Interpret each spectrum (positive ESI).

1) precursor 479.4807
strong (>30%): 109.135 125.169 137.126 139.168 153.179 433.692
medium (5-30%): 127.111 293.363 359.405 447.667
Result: Ion formula probably C32H63O2+. A better scan would help confirm this. Some main peaks are unassigned, so the spectrum may be mixed. Observed at 49.2 min.

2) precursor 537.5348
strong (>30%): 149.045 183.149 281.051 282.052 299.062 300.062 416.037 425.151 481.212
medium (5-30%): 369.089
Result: Unassigned. Observed at 48.8 min.

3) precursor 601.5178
strong (>30%): 95.086 [C7H11+] 97.101 [C7H13+] 109.101 [C8H13+] 121.101 [C9H13+] 339.290 [C21H39O3+] 601.518 [C39H69O4+ (precursor)]
medium (5-30%): 93.070 [C7H9+] 107.086 [C8H11+] 123.117 [C9H15+] 135.117 [C10H15+]
Result: Likely formula C39H70O5 ([M+H-H2O]+, ion C39H69O4+). (p = 0.82). Observed at 49.4 min.

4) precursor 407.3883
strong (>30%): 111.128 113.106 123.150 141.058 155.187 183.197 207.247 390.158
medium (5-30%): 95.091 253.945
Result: Ion formula C27H51O2+; adduct and structure open. A better scan would help confirm this. Some main peaks are unassigned, so the spectrum may be mixed. Observed at 48.4 min.

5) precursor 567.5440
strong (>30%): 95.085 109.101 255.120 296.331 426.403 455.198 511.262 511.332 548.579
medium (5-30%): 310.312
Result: Fragments with one fitting formula: 109.101 C8H13+, 95.085 C7H11+. Observed at 47.7 min.

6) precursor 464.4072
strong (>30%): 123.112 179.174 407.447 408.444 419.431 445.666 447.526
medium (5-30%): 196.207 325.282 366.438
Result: Ion formula C29H54NO3+; adduct and structure open. A better scan would help confirm this. Some main peaks are unassigned, so the spectrum may be mixed. Observed at 47.8 min.

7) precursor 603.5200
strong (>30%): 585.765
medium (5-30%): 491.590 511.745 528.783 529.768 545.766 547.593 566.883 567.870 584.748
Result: Reads as inorganic or metal-containing ion. (p = 0.65). Observed at 49.0 min.

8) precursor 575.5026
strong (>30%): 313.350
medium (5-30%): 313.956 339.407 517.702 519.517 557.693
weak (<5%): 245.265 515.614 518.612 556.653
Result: Ion formula C37H67O4+; adduct and structure open. A better scan would help confirm this. Some main peaks are unassigned, so the spectrum may be mixed. Observed at 48.7 min.

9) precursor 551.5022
strong (>30%): 95.086 [C7H11+] 109.101 [C8H13+] 551.504 [C35H67O4+ (precursor)]
medium (5-30%): 97.101 [C7H13+] 123.117 [C9H15+] 137.132 [C10H17+] 221.226 [C16H29+] 239.237 [C16H31O+] 439.203 495.265
Result: Ion formula C35H67O4+; adduct and structure open. Class: Glycerolipids. (p = 1.00). Observed at 49.4 min.

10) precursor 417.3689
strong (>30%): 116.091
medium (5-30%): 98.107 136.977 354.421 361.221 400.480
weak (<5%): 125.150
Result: Ion formula probably C26H50NaO2+. Another ion of the same compound would help confirm this. Some main peaks are unassigned, so the spectrum may be mixed. Observed at 48.7 min.

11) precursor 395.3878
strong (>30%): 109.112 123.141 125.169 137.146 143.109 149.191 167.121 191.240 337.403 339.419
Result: Ion formula C26H51O2+; adduct and structure open. A better scan would help confirm this. Some main peaks are unassigned, so the spectrum may be mixed. Observed at 48.5 min.

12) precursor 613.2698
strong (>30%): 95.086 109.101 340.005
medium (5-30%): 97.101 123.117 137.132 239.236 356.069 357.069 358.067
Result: Fragments with one fitting formula: 137.132 C10H17+, 123.117 C9H15+, 109.101 C8H13+, 97.101 C7H13+, 95.086 C7H11+. Observed at 49.0 min.

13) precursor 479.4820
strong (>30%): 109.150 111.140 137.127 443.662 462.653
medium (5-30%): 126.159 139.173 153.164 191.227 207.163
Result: Ion formula probably C32H63O2+. Another ion of the same compound would help confirm this. Some main peaks are unassigned, so the spectrum may be mixed. Observed at 48.9 min.

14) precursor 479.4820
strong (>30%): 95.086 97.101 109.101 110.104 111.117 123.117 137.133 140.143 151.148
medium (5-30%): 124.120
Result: Fragments with one fitting formula: 151.148 C11H19+, 140.143 C9H18N+, 137.133 C10H17+, 123.117 C9H15+, 111.117 C8H15+, 109.101 C8H13+, 97.101 C7H13+, 95.086 C7H11+. Observed at 48.9 min.

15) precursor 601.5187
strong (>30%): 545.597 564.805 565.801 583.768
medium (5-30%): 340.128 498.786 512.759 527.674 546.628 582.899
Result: Reads as inorganic or metal-containing ion. (p = 0.65). Observed at 48.4 min.

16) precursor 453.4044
strong (>30%): 154.123 [C9H16NO+] 169.134 [C9H17N2O+]
medium (5-30%): 94.065 [C6H8N+] 96.081 [C6H10N+] 111.092 [C6H11N2+] 114.092 [C6H12NO+] 137.107 [C8H13N2+] 151.123 [C9H15N2+] 153.139 [C9H17N2+] 155.118 [C8H15N2O+]
Result: Likely formula C27H52N2O3 ([M+H]+, ion C27H53N2O3+). (p = 0.80). Observed at 48.1 min.

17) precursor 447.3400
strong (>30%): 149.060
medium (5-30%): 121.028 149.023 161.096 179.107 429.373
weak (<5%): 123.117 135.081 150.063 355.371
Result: Ranked ion formulas (unconfirmed): C23H47N2O6+ (score 0.18, explains 84%). Observed at 49.3 min.

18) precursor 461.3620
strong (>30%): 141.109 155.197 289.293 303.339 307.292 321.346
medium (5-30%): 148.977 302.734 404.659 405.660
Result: Ion formula C29H49O4+; adduct and structure open. A better scan would help confirm this. Some main peaks are unassigned, so the spectrum may be mixed. Observed at 49.5 min.

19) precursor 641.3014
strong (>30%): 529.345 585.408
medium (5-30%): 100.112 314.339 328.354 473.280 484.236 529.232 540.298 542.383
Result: Fragments with one fitting formula: 100.112 C6H14N+. Observed at 49.2 min.

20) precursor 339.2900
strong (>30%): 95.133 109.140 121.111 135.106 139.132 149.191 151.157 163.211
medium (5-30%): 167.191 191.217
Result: Ion formula C21H39O3+; adduct and structure open. A better scan would help confirm this. Some main peaks are unassigned, so the spectrum may be mixed. Observed at 49.0 min.

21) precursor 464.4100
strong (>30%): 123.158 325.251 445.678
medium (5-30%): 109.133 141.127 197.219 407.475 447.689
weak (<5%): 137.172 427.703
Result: Ion formula C29H54NO3+; adduct and structure open. A better scan would help confirm this. Some main peaks are unassigned, so the spectrum may be mixed. Observed at 49.2 min.

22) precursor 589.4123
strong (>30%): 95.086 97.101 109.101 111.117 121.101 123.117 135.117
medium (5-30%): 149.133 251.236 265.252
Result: Ranked ion formulas (unconfirmed): C32H61O7S+ (score 0.16, explains 93%); C35H57O7+ (score 0.08, explains 93%). Fragments with one fitting formula: 149.133 C11H17+, 135.117 C10H15+, 123.117 C9H15+, 121.101 C9H13+, 111.117 C8H15+, 109.101 C8H13+, 97.101 C7H13+, 95.086 C7H11+. Observed at 48.9 min.

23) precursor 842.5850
strong (>30%): 184.073 [C5H15NO4P+]
medium (5-30%): 101.920 106.914 264.268 [C18H34N+] 296.236 463.220 464.224 485.207 486.207 750.791
Result: Ion formula probably C46H85NO10P+. A better scan would help confirm this. (p = 0.71). Observed at 47.6 min.

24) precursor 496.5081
strong (>30%): 496.509 [C32H66NO2+ (precursor)]
medium (5-30%): 95.086 [C7H11+] 99.092 123.117 [C9H15+] 127.112 [C8H15O+] 140.143 [C9H18N+] 478.500 [C32H64NO+ loss of H2O]
weak (<5%): 97.101 [C7H13+] 109.101 [C8H13+] 170.118
Result: Ion formula probably C32H66NO2+. A better scan would help confirm this. (p = 0.63). Observed at 48.7 min.

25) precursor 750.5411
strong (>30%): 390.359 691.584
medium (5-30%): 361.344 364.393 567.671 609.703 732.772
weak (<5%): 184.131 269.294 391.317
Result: Ion formula C43H77NO7P+; adduct and structure open. A better scan would help confirm this. Observed at 48.7 min.

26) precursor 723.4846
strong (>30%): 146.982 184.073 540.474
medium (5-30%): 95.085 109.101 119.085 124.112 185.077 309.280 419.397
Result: Fragments with one fitting formula: 124.112 C8H14N+, 119.085 C9H11+, 109.101 C8H13+, 95.085 C7H11+. Observed at 48.0 min.

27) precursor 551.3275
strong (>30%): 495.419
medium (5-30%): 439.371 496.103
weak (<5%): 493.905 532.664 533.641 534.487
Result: Ion formula C34H48O4P+; adduct and structure open. A better scan would help confirm this. Some main peaks are unassigned, so the spectrum may be mixed. Observed at 48.4 min.

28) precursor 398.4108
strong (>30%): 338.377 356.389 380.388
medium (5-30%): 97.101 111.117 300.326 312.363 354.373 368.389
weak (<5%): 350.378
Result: Fragments with one fitting formula: 111.117 C8H15+, 97.101 C7H13+. Observed at 48.3 min.

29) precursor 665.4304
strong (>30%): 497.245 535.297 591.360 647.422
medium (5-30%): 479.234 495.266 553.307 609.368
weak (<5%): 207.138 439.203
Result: Ranked ion formulas (unconfirmed): C34H67O8P2+ (score 0.57, explains 97%); C41H62O5P+ (score 0.20, explains 95%); C43H57N2O4+ (score 0.12, explains 95%). Top candidate: [M+H]+ of C34H66O8P2. Assuming C34H67O8P2+: assigned ions: 647.422 C34H65O7P2+, 609.368 C30H59O8P2+, 591.360 C30H57O7P2+, 553.307 C26H51O8P2+, 535.297 C26H49O7P2+, 497.245 C22H43O8P2+, 495.266 C23H45O7P2+, 479.234 C22H41O7P2+, 439.203 C19H37O7P2+, 207.138 C13H19O2+. Precursor loses H2O to 647.422. Observed at 48.3 min.

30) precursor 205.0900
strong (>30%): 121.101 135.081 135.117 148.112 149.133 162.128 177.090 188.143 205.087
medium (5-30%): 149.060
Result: No confident match or formula. Observed at 48.3 min.

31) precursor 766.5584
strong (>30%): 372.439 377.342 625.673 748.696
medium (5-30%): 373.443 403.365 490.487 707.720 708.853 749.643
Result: Ion formula probably C40H81NO10P+. Some main peaks are unassigned, so the spectrum may be mixed. Observed at 48.4 min.

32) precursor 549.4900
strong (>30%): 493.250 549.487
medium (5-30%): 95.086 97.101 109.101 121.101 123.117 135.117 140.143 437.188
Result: Ion formula probably C35H65O4+. Observed at 47.5 min.

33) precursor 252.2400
strong (>30%): 140.143 [C9H18N+ loss of C6H12N2] 153.139 [C9H17N2+ loss of C6H13N]
medium (5-30%): 138.128 [C9H16N+ loss of C6H14N2] 155.154 [C9H19N2+ loss of C6H11N] 180.175 [C12H22N+ loss of C3H8N2] 195.185 [C12H23N2+ loss of C3H7N] 252.244 [C15H30N3+ (precursor)]
weak (<5%): 96.081 98.096 [C6H12N+ loss of C9H18N2] 113.107
Result: Likely formula C15H29N3 ([M+H]+, ion C15H30N3+). (p = 0.76). Observed at 48.3 min.

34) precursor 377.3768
strong (>30%): 109.101 [C8H13+] 123.117 [C9H15+] 377.380 [C26H49O+ (precursor)]
medium (5-30%): 95.086 [C7H11+] 97.101 [C7H13+] 111.117 [C8H15+] 121.101 [C9H13+] 125.096 [C8H13O+] 149.132 [C11H17+] 167.143 [C11H19O+]
Result: Ion formula probably C26H49O+. (p = 0.81). Observed at 47.5 min.

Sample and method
Organism or sample type: Homo sapiens
MS platform: LTQ Orbitrap Velos
Study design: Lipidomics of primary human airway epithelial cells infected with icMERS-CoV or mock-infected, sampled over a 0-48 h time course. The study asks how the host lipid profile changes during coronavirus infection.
Material: primary human airway epithelial cells
Time: 12 h
Method: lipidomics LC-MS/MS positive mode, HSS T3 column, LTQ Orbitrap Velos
Treatment: icMERS-CoV infection
Title: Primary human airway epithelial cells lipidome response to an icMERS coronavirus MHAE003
